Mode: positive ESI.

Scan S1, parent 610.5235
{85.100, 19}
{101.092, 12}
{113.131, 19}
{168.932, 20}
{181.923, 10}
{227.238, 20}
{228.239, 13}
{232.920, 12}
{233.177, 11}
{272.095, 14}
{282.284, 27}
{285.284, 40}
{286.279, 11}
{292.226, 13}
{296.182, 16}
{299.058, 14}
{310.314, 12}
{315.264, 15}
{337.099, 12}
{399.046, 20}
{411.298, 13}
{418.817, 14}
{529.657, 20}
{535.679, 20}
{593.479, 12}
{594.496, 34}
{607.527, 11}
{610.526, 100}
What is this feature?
Small ions: 113.131 C8H17+, 85.100 C6H13+. Retention time: 518 s.

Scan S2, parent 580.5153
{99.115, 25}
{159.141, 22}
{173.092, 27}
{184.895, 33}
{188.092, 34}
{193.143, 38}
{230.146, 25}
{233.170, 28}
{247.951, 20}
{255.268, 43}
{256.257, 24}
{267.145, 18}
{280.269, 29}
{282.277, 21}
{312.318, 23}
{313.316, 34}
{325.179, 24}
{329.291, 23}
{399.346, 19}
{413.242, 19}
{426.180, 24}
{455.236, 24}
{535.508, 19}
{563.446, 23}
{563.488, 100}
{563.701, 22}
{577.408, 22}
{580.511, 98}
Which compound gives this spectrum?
Losses from the precursor: NH3 to 563.488. Small ions: 99.115 C7H15+. Retention time: 537 s.

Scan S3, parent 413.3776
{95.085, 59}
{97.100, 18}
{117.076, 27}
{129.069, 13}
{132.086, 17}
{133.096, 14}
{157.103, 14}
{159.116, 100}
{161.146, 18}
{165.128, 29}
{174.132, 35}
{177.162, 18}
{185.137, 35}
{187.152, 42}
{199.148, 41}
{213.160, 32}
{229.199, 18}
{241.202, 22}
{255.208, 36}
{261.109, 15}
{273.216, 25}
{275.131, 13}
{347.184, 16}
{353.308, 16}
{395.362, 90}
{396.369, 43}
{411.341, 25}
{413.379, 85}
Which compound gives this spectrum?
Composition C29H49O+; not identified further. Retention time: 506 s.

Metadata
Organism or sample type: Homo sapiens
Acquired on: maXis
Preparation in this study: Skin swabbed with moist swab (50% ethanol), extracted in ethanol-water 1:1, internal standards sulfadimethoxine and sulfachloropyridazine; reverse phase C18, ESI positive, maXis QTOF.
Extract: ethanol-water 1:1
Method: C18 reverse phase, ESI positive, maXis
Material: facial skin swab
Clinical group: healthy
Project: Shiseido skin samples
